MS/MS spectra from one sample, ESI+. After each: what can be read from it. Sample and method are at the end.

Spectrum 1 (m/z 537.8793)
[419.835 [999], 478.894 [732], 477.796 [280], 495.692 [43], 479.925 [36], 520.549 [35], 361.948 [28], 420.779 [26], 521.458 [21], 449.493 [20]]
Likely inorganic or metal-containing ion. This scan alone may not settle the call. Elutes at 14.2 min.

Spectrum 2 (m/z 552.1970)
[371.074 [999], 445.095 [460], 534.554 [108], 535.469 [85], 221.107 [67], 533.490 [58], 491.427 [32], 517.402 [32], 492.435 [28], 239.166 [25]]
Likely siloxane background ion. This scan alone may not settle the call. Elutes at 14.3 min.

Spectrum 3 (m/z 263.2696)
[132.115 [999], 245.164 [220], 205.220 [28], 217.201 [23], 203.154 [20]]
Ion formula probably C14H35N2O2+. This scan alone may not settle the call. Elutes at 14.3 min.

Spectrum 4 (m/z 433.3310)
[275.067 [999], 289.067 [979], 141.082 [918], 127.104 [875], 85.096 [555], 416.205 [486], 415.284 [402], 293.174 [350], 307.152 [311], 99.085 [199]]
Ion formula probably C27H45O4+. Much of the strong signal is not assigned to this ion. Elutes at 14.4 min.

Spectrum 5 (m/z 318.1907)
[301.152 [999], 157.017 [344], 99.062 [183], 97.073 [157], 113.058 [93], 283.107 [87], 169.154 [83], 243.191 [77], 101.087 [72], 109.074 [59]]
The ion is C15H28NO6+. This scan alone may not settle the call. Elutes at 14.5 min.

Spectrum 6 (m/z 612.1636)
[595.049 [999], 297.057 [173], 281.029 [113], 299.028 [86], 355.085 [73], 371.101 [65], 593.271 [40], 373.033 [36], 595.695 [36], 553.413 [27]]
Likely siloxane background ion. This scan alone may not settle the call. Elutes at 14.5 min.

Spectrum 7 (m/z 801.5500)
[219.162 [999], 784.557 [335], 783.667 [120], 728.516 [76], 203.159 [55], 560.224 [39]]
Tentatively Irganox 3114, CC(C)(C)c1cc(Cn2c(=O)n(Cc3cc(C(C)(C)C)c(O)c(C(C)(C)C)c3)c(=O)n(Cc3cc(C(C)(C)C)c(O)c(C(C)(C)C)c3)c2=O)cc(C(C)(C)C)c1O or a related isomer (C48H69N3O6, [M+NH4]+). This scan alone may not settle the call. Elutes at 14.5 min.
Peak formulas, by exact mass: 219.162 = C14H21NO+•
Chance of each structure for C48H69N3O6 [M+NH4]+: Irganox 3114, CC(C)(C)c1cc(Cn2c(=O)n(Cc3cc(C(C)(C)C)c(O)c(C(C)(C)C)c3)c(=O)n(Cc3cc(C(C)(C)C)c(O)c(C(C)(C)C)c3)c2=O)cc(C(C)(C)C)c1O (28%) | not listed (72%)

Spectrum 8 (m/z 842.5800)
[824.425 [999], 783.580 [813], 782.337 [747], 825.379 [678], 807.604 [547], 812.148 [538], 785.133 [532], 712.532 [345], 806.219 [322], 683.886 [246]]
Ion formula probably C50H76N5O6+. This ion alone may not settle the call. Elutes at 14.5 min.

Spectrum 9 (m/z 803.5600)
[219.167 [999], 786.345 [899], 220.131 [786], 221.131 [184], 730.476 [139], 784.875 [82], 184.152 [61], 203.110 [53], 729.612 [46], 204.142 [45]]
Ion formula probably C48H73N4O6+. The selected precursor is its M+2 isotope peak. Elutes at 14.5 min.

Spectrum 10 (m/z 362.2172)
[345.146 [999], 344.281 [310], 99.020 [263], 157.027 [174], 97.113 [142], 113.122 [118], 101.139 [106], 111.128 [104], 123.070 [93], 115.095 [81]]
The ion is C17H32NO7+. This scan alone may not settle the call. Elutes at 14.8 min.

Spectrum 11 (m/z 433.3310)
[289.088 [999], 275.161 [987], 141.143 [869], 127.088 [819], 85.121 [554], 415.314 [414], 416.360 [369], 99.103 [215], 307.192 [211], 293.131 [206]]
Ion formula probably C27H45O4+. This scan alone may not settle the call. Much of the strong signal is not assigned to this ion. Elutes at 14.8 min.

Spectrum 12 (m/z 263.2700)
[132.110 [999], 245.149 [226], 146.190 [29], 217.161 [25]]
Ion formula probably C14H35N2O2+. This scan alone may not settle the call. Much of the strong signal is not assigned to this ion. Elutes at 14.9 min.

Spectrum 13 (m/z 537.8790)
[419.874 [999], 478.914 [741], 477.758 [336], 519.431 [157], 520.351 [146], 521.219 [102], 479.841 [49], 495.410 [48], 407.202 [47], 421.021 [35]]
Likely inorganic or metal-containing ion. This scan alone may not settle the call. Elutes at 14.9 min.

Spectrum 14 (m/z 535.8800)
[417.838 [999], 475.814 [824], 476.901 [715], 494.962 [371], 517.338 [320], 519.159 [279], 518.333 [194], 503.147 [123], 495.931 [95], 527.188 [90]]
Ion formula probably C18H10BrCl2KN3O5+. Elutes at 15.1 min.

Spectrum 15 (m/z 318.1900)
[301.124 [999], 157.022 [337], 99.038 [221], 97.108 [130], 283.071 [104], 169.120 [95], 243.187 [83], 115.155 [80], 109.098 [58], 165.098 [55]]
The ion is C15H28NO6+. This scan alone may not settle the call. Much of the strong signal is not assigned to this ion. Elutes at 15.1 min.

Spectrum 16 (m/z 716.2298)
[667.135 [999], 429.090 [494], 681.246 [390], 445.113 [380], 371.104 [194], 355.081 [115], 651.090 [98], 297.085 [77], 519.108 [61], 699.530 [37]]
Likely siloxane background ion. This scan alone may not settle the call. Elutes at 15.3 min.

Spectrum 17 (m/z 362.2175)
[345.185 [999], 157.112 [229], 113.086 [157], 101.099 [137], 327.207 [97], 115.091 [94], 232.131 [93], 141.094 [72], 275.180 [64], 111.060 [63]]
The ion is C17H32NO7+. This scan alone may not settle the call. Elutes at 15.4 min.

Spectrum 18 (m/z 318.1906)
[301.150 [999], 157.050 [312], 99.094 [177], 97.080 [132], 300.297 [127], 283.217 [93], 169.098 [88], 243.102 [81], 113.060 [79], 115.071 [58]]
The ion is C15H28NO6+. This scan alone may not settle the call. Elutes at 15.4 min.

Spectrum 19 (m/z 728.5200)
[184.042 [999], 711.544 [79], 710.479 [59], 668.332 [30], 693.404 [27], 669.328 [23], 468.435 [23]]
Ion formula probably C40H75NO8P+. This scan alone may not settle the call. Much of the strong signal is not assigned to this ion. Elutes at 15.5 min.

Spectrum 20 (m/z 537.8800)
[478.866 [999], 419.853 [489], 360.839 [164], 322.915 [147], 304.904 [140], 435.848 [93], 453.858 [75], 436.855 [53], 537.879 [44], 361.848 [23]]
Likely inorganic or metal-containing ion. Elutes at 15.5 min.

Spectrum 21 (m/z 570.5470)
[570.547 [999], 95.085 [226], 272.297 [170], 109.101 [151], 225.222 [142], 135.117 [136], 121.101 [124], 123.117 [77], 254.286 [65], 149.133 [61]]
Fragments with one fitting formula: 149.133 C11H17+, 135.117 C10H15+, 123.117 C9H15+, 121.101 C9H13+, 109.101 C8H13+, 95.085 C7H11+. Elutes at 15.5 min.

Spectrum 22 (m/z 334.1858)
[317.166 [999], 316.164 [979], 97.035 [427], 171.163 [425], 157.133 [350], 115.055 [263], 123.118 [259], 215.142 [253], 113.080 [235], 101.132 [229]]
Ion formula probably C15H28NO7+. This scan alone may not settle the call. Elutes at 15.6 min.

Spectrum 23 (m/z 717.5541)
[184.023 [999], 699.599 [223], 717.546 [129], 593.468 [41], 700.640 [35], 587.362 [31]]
Formula candidates: C39H78N2O7P+ 0.11. Elutes at 15.7 min.

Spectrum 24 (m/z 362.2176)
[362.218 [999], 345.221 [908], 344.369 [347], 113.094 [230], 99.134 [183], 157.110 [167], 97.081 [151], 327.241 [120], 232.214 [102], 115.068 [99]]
The ion is C17H32NO7+. This scan alone may not settle the call. Elutes at 15.7 min.

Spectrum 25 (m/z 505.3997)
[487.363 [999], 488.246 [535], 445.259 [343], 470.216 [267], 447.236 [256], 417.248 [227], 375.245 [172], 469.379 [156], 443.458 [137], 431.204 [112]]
Ion formula probably C30H53N2O4+. This scan alone may not settle the call. Elutes at 15.8 min.

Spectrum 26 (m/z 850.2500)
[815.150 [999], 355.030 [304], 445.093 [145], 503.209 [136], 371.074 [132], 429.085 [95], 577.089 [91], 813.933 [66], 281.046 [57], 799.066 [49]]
Likely siloxane background ion. This scan alone may not settle the call. Elutes at 16.0 min.

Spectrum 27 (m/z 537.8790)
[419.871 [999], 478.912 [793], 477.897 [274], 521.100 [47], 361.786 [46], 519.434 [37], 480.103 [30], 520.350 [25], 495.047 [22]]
Likely inorganic or metal-containing ion. Elutes at 16.1 min.

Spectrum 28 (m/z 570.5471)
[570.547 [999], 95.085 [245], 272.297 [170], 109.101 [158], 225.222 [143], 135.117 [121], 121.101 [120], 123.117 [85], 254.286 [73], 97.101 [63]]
Fragments with one fitting formula: 135.117 C10H15+, 123.117 C9H15+, 121.101 C9H13+, 109.101 C8H13+, 97.101 C7H13+, 95.085 C7H11+. Elutes at 16.2 min.

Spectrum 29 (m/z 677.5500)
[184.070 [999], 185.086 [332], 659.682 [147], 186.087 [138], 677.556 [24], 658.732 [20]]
Ion formula probably C37H76N2O6P+. The selected precursor is its M+2 isotope peak. Elutes at 16.2 min.

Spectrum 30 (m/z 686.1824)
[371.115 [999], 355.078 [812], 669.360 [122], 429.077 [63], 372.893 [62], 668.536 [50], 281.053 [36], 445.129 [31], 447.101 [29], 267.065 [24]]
Likely siloxane background ion. This scan alone may not settle the call. Elutes at 16.3 min.

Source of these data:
Organism: Homo sapiens
Acquired on: LTQ Velos ETD
Material: blood plasma
Clinical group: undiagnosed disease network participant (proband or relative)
Method: LC-MS/MS lipidomics, positive mode
Study: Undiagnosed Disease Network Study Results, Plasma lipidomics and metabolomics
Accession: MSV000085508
